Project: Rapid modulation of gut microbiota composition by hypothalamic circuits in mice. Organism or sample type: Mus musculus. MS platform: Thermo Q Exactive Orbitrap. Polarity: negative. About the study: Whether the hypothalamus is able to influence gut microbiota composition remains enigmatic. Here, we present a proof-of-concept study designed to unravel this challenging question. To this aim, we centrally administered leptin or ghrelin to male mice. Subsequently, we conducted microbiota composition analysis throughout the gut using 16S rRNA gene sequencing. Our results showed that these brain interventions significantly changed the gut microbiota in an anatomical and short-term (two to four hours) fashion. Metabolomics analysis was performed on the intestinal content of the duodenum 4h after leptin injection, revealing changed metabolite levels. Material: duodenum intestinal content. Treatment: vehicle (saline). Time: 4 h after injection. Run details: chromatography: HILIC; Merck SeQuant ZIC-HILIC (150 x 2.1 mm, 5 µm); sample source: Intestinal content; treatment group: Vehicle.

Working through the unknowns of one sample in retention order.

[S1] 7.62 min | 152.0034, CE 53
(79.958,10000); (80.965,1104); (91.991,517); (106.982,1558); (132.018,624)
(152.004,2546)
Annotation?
Reads as inorganic or metal-containing ion. Confidence 0.80.

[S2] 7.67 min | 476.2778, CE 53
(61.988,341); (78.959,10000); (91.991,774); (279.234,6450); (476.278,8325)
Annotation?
Tentatively the lipid LPE 18:2 (C23H44NO7P, [M-H]-). Confidence 0.52.
Annotated peaks: 78.959: O3P- | 279.234: C18H31O2- | 476.278: precursor

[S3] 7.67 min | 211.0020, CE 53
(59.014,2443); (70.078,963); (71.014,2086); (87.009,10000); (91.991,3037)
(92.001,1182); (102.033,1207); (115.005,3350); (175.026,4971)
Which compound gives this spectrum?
Ion formula probably C6H8ClO6-. Confidence 0.65.
Candidates for C6H8O6 [M+Cl]-, with the chance of each: Ascorbic acid, O=C1OC(C(O)CO)C(O)=C1O, p=38% | not listed, p=62%
Annotated peaks: 59.014: C2H3O2- | 71.014: C3H3O2- | 87.009: C3H3O3-

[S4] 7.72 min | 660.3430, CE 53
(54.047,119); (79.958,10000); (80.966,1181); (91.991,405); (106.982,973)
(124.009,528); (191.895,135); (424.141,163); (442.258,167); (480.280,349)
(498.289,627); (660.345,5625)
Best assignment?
Ion C32H54NO11S-, likely [M-H]- of C32H55NO11S; structure open. Confidence 0.81.
Candidates for C32H55NO11S [M-H]-, with the chance of each: CC(CCC(=O)NCCS(=O)(=O)O)C1CCC2C3C(O)CC4CC(OC5OC(CO)C(O)C(O)C5O)CCC4(C)C3CCC12C (in silico), p=13% | CC(CCC(=O)NCCS(=O)(=O)O)C1CCC2C3CCC4CC(OC5OC(CO)C(O)C(O)C5O)CCC4(C)C3CC(O)C12C (in silico), p=5% | not listed, p=82%
Annotated peaks: 80.966: HO3S- | 124.009: C2H6NO3S- | 498.289: C26H44NO6S- | 660.345: precursor

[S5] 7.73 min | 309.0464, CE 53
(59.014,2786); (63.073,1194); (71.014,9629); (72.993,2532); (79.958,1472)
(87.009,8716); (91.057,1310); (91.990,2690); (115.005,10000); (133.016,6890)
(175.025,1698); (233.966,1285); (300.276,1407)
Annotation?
Ion C10H13O11-, likely [M-H]- of C10H14O11; structure open. This scan alone may not settle the call. Confidence 0.77.
Annotated peaks: 59.014: C2H3O2- | 71.014: C3H3O2- | 72.993: C2HO3- | 87.009: C3H3O3- | 175.025: C6H7O6-

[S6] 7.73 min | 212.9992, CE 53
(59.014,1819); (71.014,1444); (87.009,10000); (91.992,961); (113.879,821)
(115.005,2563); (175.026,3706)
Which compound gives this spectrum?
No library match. No formula scored well. Small ions: 87.009 C3H3O3-, 71.014 C3H3O2-, 59.014 C2H3O2-.

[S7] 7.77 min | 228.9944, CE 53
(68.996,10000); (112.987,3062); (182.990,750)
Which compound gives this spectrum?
Ion formula probably C4H3F6O4-. Confidence 0.84.
Annotated peaks: 68.996: CF3- | 182.990: C3HF6O2- loss of CH2O2

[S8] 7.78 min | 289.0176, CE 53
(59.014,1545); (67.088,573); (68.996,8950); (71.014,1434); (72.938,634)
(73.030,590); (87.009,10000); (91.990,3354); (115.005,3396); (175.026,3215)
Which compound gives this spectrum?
[M+CF3COO]- of C6H8O6; probably Ascorbic acid, O=C1OC(C(O)CO)C(O)=C1O or a near isomer. This ion alone may not settle the call. Confidence 0.73.
Annotated peaks: 59.014: C2H3O2- | 68.996: CF3- | 71.014: C3H3O2- | 73.030: C3H5O2- | 87.009: C3H3O3- | 115.005: CH4FO5-

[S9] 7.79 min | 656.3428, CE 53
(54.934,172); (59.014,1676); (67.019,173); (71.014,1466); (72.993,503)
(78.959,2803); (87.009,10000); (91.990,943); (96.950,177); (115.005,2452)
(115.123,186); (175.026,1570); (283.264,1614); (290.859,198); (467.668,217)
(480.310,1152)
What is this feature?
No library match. No formula scored well. Losses from the precursor: C6H8O6 to 480.310. Small ions: 72.993 C2HO3-, 71.014 C3H3O2-, 59.014 C2H3O2-.

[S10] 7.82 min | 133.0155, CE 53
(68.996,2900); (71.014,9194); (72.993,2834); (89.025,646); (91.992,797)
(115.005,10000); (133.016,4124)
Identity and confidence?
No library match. No formula scored well. Losses from the precursor: H2O to 115.005, C2H4O2 to 72.993. Small ions: 89.025 C3H5O3-, 72.993 C2HO3-, 71.014 C3H3O2-.

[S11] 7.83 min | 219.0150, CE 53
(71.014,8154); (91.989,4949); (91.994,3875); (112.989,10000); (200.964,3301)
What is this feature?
Ion formula probably C7H7O8-. This scan alone may not settle the call.

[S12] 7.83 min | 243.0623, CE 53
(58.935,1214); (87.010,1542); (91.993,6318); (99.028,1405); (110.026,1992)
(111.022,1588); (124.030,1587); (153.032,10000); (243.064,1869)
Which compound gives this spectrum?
Tentatively Pseudouridine, O=c1[nH]cc(C2OC(CO)C(O)C2O)c(=O)[nH]1 (C9H12N2O6, [M-H]-). Some main peaks are unassigned, so the spectrum may be mixed.

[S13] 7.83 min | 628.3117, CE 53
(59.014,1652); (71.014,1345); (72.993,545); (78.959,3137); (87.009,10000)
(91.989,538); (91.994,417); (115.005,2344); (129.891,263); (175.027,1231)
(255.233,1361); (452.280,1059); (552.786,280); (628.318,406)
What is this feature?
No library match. No formula scored well. Losses from the precursor: C6H8O6 to 452.280. Small ions: 72.993 C2HO3-, 71.014 C3H3O2-, 59.014 C2H3O2-.

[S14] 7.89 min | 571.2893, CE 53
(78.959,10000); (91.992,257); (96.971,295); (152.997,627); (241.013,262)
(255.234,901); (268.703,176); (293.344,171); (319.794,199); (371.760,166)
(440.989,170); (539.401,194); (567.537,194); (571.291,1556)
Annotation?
Likely the lipid LPI 16:0 (C25H49O12P, [M-H]-). This scan alone may not settle the call. Confidence 0.77.
Annotated peaks: 78.959: O3P- | 255.234: C16H31O2- | 571.291: precursor

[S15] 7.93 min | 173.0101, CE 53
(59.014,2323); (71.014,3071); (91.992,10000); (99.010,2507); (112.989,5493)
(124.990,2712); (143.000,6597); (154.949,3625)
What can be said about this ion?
The ion is C6H5O6-.

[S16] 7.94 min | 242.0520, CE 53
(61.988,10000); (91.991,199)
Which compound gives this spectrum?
Ion formula probably C6H12NO9-. This scan alone may not settle the call. Confidence 0.72.

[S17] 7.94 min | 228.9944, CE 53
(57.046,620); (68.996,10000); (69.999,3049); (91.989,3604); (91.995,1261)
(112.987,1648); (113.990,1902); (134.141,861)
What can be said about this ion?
The ion is C4H3F6O4-. This scan alone may not settle the call.

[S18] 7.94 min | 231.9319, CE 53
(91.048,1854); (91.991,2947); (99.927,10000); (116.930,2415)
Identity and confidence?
Reads as inorganic or metal-containing ion. Confidence 0.65.

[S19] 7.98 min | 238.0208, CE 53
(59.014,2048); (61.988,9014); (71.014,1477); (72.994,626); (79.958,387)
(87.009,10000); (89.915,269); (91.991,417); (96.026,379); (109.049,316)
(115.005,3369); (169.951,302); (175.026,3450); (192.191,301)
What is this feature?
Ion formula probably C6H8NO9-. Confidence 0.51.
Annotated peaks: 59.014: C2H3O2- | 71.014: C3H3O2- | 72.994: C2HO3- | 87.009: C3H3O3-

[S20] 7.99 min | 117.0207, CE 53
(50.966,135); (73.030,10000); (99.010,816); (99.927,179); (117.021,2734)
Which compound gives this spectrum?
Ion formula probably C5HN4-. This ion alone may not settle the call.

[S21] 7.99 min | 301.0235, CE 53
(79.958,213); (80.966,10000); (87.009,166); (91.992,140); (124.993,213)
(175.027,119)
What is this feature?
Ion C8H13O10S-, likely [M-H]- of C8H14O10S; structure open. Confidence 0.74.
Annotated peaks: 80.966: HO3S-

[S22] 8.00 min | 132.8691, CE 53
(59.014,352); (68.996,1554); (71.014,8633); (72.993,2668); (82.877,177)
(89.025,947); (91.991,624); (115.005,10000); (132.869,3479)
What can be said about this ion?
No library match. No formula scored well. The spectrum may be mixed.
